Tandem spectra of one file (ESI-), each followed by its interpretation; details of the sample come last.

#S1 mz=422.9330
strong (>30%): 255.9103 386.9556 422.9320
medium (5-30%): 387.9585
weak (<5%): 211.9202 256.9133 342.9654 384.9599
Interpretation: Likely inorganic or metal-containing ion. A better scan would help confirm this. Confidence 0.78. Collision energy 10.

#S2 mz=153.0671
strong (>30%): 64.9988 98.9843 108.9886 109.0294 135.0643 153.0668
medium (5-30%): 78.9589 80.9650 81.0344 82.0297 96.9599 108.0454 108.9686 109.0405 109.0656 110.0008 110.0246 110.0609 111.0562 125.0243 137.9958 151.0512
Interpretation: Ion C7H9N2O2-, likely [M-H]- of C7H10N2O2; structure open. Collision energy 25.

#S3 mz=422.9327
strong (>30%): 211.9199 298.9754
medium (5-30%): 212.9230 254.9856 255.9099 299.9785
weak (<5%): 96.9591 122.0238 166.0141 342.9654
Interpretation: Likely inorganic or metal-containing ion. Confidence 0.80. Collision energy 30.

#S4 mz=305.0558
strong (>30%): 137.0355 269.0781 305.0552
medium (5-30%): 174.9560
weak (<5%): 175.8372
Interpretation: Ion C11H14ClN2O6-, likely [M+Cl]- of C11H14N2O6; structure open. This ion alone may not settle the call. Confidence 0.81. Collision energy 15.
Assigned peaks: 137.0355 = C6H5N2O2- | 174.9560 = C4ClN2O4- | 269.0781 = C11H13N2O6- (loss of HCl) | 305.0552 = C11H14ClN2O6- precursor

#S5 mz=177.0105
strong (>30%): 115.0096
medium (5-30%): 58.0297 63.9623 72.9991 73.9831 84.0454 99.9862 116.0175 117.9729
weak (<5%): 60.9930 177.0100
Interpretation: Low-mass fragments fit 58.0297 C2H4NO-. Formula: undetermined. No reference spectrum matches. Collision energy 15.

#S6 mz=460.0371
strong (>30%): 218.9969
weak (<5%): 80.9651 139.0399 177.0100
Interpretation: Ranked ion formulas (unconfirmed): C17H18NO10S2- 0.12. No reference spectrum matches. Collision energy 30.

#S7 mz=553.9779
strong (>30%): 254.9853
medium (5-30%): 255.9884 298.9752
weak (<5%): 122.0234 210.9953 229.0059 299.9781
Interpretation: Likely inorganic or metal-containing ion. A better scan would help confirm this. Confidence 0.78. Collision energy 50.

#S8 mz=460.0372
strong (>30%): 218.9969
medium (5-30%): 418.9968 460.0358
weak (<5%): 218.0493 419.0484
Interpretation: Formula: undetermined. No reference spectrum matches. Collision energy 10.

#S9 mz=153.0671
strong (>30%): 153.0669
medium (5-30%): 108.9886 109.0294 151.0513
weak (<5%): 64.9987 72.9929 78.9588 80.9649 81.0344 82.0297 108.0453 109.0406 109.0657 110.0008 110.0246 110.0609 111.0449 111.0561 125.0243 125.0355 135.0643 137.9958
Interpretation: Ion C7H9N2O2-, likely [M-H]- of C7H10N2O2; structure open. Collision energy 15.

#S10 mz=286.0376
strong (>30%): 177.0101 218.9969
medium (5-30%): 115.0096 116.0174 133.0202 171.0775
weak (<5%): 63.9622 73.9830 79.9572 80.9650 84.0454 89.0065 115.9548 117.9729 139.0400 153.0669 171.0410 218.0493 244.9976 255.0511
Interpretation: Ranked ion formulas (unconfirmed): C11H12NO6S- 0.16. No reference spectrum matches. Collision energy 25.

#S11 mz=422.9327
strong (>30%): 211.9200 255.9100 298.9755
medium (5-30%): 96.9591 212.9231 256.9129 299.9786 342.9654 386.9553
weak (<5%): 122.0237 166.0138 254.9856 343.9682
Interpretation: Likely inorganic or metal-containing ion. Confidence 0.80. Collision energy 25.

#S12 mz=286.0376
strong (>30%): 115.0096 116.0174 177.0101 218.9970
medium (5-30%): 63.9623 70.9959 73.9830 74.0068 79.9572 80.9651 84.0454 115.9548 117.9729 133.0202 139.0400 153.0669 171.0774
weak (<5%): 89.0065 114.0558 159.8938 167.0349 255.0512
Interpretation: Low-mass fragments fit 84.0454 C4H6NO-. Ranked ion formulas (unconfirmed): C11H12NO6S- 0.16. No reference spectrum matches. Collision energy 30.

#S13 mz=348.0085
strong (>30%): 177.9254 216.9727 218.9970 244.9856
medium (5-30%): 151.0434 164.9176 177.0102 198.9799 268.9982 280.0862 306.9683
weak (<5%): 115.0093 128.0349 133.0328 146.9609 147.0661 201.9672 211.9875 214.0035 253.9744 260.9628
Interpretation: Likely inorganic or metal-containing ion. A better scan would help confirm this. Confidence 0.78. Collision energy 25.

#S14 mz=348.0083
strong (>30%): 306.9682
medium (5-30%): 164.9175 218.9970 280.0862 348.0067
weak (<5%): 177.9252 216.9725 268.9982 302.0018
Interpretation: Likely inorganic or metal-containing ion. Confidence 0.80. Collision energy 10.

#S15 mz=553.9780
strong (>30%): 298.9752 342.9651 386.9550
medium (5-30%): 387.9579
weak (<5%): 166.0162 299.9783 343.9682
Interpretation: Likely inorganic or metal-containing ion. Confidence 0.80. Collision energy 20.

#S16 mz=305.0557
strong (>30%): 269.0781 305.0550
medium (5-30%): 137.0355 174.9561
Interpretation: Ion C11H14ClN2O6-, likely [M+Cl]- of C11H14N2O6; structure open. This ion alone may not settle the call. Confidence 0.80. Collision energy 10.
Assigned peaks: 137.0355 = C6H5N2O2- | 174.9561 = C4ClN2O4- | 269.0781 = C11H13N2O6- (loss of HCl) | 305.0550 = C11H14ClN2O6- precursor

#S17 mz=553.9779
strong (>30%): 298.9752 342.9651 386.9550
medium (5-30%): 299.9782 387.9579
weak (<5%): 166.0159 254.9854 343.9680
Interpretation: Likely inorganic or metal-containing ion. Confidence 0.80. Collision energy 25.

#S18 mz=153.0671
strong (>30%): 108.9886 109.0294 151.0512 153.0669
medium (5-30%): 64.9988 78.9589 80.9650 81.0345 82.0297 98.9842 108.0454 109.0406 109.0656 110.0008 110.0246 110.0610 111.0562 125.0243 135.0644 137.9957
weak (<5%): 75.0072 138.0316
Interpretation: Ion C7H9N2O2-, likely [M-H]- of C7H10N2O2; structure open. Collision energy 20.

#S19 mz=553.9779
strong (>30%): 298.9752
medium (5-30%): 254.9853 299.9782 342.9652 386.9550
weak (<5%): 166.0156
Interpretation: Likely inorganic or metal-containing ion. Confidence 0.80. Collision energy 30.

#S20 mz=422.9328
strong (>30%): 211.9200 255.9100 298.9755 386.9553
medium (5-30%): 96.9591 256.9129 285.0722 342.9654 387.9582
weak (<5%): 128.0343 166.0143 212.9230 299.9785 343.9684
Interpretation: Likely inorganic or metal-containing ion. Confidence 0.80. Collision energy 20.

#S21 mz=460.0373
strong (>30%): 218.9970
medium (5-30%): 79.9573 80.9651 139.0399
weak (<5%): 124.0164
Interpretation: Ranked ion formulas (unconfirmed): C17H18NO10S2- 0.11. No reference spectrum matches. Collision energy 40.

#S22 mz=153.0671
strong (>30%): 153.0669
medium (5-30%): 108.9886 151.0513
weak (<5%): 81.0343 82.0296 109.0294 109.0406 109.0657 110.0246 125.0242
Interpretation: Ion C7H9N2O2-, likely [M-H]- of C7H10N2O2; structure open. Collision energy 10.

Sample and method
Organism listed for the study: Homo sapiens
Dataset: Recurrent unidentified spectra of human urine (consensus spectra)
